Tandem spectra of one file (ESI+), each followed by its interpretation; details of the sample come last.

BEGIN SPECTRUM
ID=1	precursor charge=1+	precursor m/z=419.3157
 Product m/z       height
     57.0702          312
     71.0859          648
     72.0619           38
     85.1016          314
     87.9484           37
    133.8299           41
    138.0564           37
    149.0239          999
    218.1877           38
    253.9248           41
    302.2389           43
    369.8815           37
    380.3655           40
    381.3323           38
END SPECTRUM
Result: Ranked ion formulas (unconfirmed): C26H43O4+ (54% of fragment height). The first would be C26H42O4 as [M+H]+. Under C26H43O4+: fragment formulas: 149.0239 C8H5O3+, 85.1016 C6H13+, 71.0859 C5H11+, 57.0702 C4H9+. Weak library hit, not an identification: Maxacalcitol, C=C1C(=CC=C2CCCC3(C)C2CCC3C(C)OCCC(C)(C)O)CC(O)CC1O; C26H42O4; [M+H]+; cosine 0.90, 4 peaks. Elutes at 766 s. CE 35.

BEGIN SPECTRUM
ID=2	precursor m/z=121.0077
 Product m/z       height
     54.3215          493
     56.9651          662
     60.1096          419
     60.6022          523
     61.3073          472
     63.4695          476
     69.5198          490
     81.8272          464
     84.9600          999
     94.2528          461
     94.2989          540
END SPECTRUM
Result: Reads as inorganic or metal-containing ion. A better scan would help confirm this. The spectrum may be mixed. Elutes at 766 s. CE 35.

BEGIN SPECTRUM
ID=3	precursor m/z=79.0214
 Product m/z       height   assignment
     54.0632           60
     61.0109          214     C2H5S+
     63.9981          999
     68.0183           56
     68.5884           58
     68.6753           65
     75.4974           51
     79.0216          789 C2H7OS+ (precursor)
END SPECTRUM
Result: [M+H]+ of C2H6OS; probably Dimethyl sulfoxide, C[S+](C)[O-] or a near isomer. Likely class: Sulfoxides. Elutes at 766 s. CE 35.
Possible structures for C2H6OS [M+H]+ (probability): Dimethyl sulfoxide, C[S+](C)[O-] (44%); 2-Mercaptoethanol, OCCS (4%); none of these (52%)

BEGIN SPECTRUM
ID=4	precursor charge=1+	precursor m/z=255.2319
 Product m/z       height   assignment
     55.0544          349      C4H7+
     57.0700          999      C4H9+
     69.0701          868      C5H9+
     74.9980          357
     81.0702          621      C6H9+
     83.0858          868     C6H11+
     93.0702          398      C7H9+
     95.0857          767     C7H11+
    107.0856          411     C8H11+
    121.1015          438     C9H13+
    130.1596          451
    135.1171          332    C10H15+
    206.9061          390
    225.0434          640
END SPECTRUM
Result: A weak lead: FA 16:1, C16H30O2, [M+H]+. The spectrum may be mixed. Elutes at 766 s. CE 35.

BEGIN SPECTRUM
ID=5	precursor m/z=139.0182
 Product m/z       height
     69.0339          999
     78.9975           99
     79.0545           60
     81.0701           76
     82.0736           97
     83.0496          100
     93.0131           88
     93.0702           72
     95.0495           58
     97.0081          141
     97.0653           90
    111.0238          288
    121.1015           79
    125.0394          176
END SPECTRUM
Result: Formula: undetermined. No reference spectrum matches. The spectrum may be mixed. Elutes at 766 s. CE 35.

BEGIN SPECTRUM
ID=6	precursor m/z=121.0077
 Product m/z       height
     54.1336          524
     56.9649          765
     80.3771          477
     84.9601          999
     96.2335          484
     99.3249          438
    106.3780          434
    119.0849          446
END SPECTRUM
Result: Reads as inorganic or metal-containing ion. The spectrum may be mixed. Elutes at 771 s. CE 35.

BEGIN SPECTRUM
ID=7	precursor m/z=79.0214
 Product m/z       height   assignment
     59.0291           58
     59.9244           59
     61.0109          164     C2H5S+
     62.0187           70
     63.1250           59
     63.9981          999
     71.1942           55
     79.0216          639 C2H7OS+ (precursor)
END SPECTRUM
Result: C2H6OS, seen as [M+H]+; assigned to Dimethyl sulfoxide, C[S+](C)[O-]. Elutes at 771 s. CE 35.
Possible structures for C2H6OS [M+H]+ (probability): Dimethyl sulfoxide, C[S+](C)[O-] (90%); none of these (10%)

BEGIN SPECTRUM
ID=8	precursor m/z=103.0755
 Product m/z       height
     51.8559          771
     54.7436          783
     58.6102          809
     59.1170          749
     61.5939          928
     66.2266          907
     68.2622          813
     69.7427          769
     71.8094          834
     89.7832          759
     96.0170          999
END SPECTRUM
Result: Best ion formula, uncertain: C5H11O2+. A better scan would help confirm this. Much of the strong signal is not assigned to this ion. Elutes at 771 s. CE 35.

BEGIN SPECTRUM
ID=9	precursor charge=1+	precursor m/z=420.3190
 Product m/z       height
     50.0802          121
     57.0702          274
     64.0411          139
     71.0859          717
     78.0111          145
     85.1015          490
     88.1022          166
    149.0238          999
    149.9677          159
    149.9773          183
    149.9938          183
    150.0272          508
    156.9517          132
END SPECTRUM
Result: Tentatively Diisononyl phthalate, CC(C)CCCCCCOC(=O)c1ccccc1C(=O)OCCCCCCC(C)C or a related isomer (C26H42O4, [M+H]+). Likely class: Benzene and substituted derivatives. The selected precursor is its M+1 isotope peak. Elutes at 772 s. CE 35.

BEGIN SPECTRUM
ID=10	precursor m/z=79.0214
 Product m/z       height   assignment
     56.5765           63
     61.0109          217     C2H5S+
     63.9981          999
     75.4270           63
     79.0216          736 C2H7OS+ (precursor)
END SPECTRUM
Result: C2H6OS, seen as [M+H]+; assigned to Dimethyl sulfoxide, C[S+](C)[O-]. Elutes at 777 s. CE 35.
Possible structures for C2H6OS [M+H]+ (probability): Dimethyl sulfoxide, C[S+](C)[O-] (90%); none of these (10%)

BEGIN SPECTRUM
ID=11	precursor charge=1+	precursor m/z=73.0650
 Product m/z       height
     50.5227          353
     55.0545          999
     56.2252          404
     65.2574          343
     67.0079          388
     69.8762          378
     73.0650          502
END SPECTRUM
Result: The ion is C4H9O+. A better scan would help confirm this. Much of the strong signal is not assigned to this ion. Elutes at 777 s. CE 35.

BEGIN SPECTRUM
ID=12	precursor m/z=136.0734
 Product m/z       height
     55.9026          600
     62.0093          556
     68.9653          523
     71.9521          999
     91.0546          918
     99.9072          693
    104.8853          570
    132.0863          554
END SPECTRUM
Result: The ion is C6H11NNaO+. Another ion of the same compound would help confirm this. Much of the strong signal is not assigned to this ion. Elutes at 779 s. CE 35.

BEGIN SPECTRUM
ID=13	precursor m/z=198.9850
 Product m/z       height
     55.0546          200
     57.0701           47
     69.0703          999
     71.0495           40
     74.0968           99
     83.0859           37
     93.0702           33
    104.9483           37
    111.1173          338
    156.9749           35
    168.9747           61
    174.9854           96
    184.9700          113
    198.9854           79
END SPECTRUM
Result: Formula: undetermined. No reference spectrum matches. The spectrum may be mixed. Elutes at 780 s. CE 35.

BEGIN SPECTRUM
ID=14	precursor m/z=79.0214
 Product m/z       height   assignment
     60.1228           80
     61.0109          243     C2H5S+
     63.9981          999
     65.5843           84
     67.4958           81
     69.6896           70
     76.9043           72
     79.0216          809 C2H7OS+ (precursor)
END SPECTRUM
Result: Tentatively Dimethyl sulfoxide, C[S+](C)[O-] or a related isomer (C2H6OS, [M+H]+). Elutes at 782 s. CE 35.
Possible structures for C2H6OS [M+H]+ (probability): Dimethyl sulfoxide, C[S+](C)[O-] (41%); 2-Mercaptoethanol, OCCS (13%); 1-sulfanylethanol, CC(O)S (7%); none of these (39%)

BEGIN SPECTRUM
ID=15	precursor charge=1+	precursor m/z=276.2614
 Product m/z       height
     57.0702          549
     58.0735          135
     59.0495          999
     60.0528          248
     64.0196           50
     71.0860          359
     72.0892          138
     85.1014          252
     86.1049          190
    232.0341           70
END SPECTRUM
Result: C16H35O3+; most likely C16H34O3 as [M+H]+. No structure assigned. The selected precursor is its M+1 isotope peak. Elutes at 783 s. CE 35.

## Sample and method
Sample origin: Vibrio cholerae
Acquired on: Thermo Fusion Orbitrap
Material: bacterial cells
Strain: N16961 background
Method: rp pos
Run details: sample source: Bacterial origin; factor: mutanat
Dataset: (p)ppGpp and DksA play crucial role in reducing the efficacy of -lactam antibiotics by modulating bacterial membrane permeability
